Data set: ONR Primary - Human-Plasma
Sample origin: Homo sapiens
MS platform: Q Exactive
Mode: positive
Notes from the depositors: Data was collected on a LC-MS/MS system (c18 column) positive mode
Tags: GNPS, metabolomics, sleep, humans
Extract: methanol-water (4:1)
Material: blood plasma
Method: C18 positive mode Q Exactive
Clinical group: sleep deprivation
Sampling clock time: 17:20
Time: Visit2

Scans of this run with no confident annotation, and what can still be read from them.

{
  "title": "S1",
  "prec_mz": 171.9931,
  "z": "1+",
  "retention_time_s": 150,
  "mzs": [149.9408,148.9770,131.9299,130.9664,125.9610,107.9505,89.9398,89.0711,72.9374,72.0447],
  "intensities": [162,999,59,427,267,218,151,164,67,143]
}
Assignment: Reads as inorganic or metal-containing ion. Confidence 0.80.

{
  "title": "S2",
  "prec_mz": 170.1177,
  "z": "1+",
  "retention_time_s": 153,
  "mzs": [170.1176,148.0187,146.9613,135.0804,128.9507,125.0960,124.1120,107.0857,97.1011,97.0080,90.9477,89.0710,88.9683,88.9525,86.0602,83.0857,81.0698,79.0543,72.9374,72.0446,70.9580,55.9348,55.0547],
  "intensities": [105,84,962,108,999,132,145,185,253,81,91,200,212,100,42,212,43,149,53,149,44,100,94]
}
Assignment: The ion is C9H16NO2+. Some main peaks are unassigned, so the spectrum may be mixed.

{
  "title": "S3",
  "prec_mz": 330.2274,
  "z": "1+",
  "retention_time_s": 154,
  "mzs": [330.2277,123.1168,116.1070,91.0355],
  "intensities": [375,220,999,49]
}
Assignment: Ion formula probably C17H32NO5+. Confidence 0.67.
Fragment ions: 116.1070 C6H14NO+ | 123.1168 C9H15+ | 330.2277 C17H32NO5+ precursor
Ranked candidates for C17H31NO5 [M+H]+: 0.12 CCOCCCN(CC(C)C(=O)OC)C(=O)C(C)OCC1CC1 | 0.03 CCOCCCN(CC(C)C(=O)O)C(=O)C(C)C1CCOCC1 | 0.85 none of these

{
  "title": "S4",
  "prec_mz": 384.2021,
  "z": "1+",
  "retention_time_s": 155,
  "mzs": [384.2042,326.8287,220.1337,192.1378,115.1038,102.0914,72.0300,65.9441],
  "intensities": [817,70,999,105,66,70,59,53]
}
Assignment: Small ions: 102.0914 C5H12NO+. Ranked ion formulas (unconfirmed): C19H30NO7+ (61% of fragment height); C20H34NO2S2+ (61% of fragment height). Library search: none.

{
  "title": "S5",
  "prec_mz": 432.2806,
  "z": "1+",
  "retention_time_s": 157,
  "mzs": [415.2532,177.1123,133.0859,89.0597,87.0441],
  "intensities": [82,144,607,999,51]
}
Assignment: Likely Nonaethylene glycol, OCCOCCOCCOCCOCCOCCOCCOCCOCCO (C18H38O10, [M+NH4]+). Likely class: Organooxygen compounds. Confidence 0.88.
Fragment ions: 87.0441 C4H7O2+ | 89.0597 C4H9O2+ (piece *CCOCCO) | 133.0859 C6H13O3+ (piece *CCOCCOCCO) | 177.1123 C8H17O4+ (piece *CCOCCOCCOCCO) | 415.2532 C18H39O10+
Ranked candidates for C18H38O10 [M+NH4]+: 0.88 Nonaethylene glycol, OCCOCCOCCOCCOCCOCCOCCOCCOCCO | 0.12 none of these

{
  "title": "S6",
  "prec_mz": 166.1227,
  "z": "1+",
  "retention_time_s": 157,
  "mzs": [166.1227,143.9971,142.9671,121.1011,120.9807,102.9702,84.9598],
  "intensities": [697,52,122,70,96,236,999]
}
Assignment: Ion formula probably C10H16NO+. Some main peaks are unassigned, so the spectrum may be mixed.

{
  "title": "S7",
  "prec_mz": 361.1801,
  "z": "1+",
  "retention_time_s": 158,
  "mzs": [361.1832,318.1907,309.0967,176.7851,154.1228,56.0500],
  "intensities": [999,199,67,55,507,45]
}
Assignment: Small ions: 154.1228 C9H16NO+, 56.0500 C3H6N+. Formula: undetermined. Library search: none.

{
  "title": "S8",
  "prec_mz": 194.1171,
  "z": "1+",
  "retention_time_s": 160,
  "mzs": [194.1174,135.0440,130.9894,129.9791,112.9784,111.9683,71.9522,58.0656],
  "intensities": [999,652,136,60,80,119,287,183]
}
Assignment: Ion C11H16NO2+, likely [M]+ of C11H16NO2; structure open. Confidence 0.81.
Fragment ions: 58.0656 C3H8N+ | 135.0440 C8H7O2+ | 194.1174 C11H16NO2+ precursor
Ranked candidates for C11H16NO2 [M]+: 0.48 (4-carboxyphenyl)methyl-trimethylazanium, C[N+](C)(C)Cc1ccc(C(=O)O)cc1 | 0.03 (3-carboxyphenyl)methyl-trimethylazanium, C[N+](C)(C)Cc1cccc(C(=O)O)c1 | 0.49 none of these
